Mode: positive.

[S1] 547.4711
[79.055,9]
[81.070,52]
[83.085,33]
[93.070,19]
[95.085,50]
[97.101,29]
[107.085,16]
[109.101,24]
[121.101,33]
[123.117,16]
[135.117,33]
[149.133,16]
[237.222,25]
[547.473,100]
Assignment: Ion formula probably C35H63O4+. Elutes at 486 s.

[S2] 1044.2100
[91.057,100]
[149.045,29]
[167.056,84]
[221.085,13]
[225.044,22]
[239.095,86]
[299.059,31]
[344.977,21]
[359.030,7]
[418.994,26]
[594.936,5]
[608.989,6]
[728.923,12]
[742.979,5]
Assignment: Reads as siloxane background ion. (p = 0.95). Elutes at 462 s.

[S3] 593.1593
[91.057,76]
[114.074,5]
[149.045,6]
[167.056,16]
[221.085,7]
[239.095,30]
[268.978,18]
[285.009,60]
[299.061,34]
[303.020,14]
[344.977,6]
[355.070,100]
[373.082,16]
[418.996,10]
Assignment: Reads as siloxane background ion. (p = 0.95). Elutes at 445 s.

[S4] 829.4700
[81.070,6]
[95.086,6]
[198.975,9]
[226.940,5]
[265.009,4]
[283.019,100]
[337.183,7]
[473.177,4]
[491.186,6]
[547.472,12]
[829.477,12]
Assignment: No confident match or formula. Elutes at 485 s.

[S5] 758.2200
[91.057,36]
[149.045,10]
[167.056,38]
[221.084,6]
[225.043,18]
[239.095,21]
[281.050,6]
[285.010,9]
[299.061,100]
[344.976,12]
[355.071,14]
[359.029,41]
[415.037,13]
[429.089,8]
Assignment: Reads as siloxane background ion. (p = 0.95). Elutes at 480 s.

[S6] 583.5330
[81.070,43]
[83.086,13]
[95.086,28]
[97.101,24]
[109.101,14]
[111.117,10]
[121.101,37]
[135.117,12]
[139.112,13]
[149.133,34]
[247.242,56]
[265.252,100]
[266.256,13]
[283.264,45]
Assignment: Likely formula C36H70O5 ([M+H]+, ion C36H71O5+). (p = 0.88). Elutes at 384 s.
Structure candidates for C36H70O5 [M+H]+, most likely first: 12-(12-hydroxyoctadecanoyloxy)octadecanoic acid, CCCCCCC(O)CCCCCCCCCCC(=O)OC(CCCCCC)CCCCCCCCCCC(=O)O 21%; 12-(7-hydroxyoctadecanoyloxy)octadecanoic acid, CCCCCCCCCCCC(O)CCCCCC(=O)OC(CCCCCC)CCCCCCCCCCC(=O)O 5%; 8-hydroxyoctadecanoyl 8-hydroxyoctadecanoate, CCCCCCCCCCC(O)CCCCCCC(=O)OC(=O)CCCCCCC(O)CCCCCCCCCC 4%; 12-hydroxyoctadecanoyl 12-hydroxyoctadecanoate, CCCCCCC(O)CCCCCCCCCCC(=O)OC(=O)CCCCCCCCCCC(O)CCCCCC 3%; 4-hydroxyoctadecanoyl 4-hydroxyoctadecanoate, CCCCCCCCCCCCCCC(O)CCC(=O)OC(=O)CCC(O)CCCCCCCCCCCCCC 3%; none of these 64%

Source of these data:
Acquired on: Q-Exactive
Run details: run type: pooled QC
Data set: Pseudonitzschia Metabolomes
MassIVE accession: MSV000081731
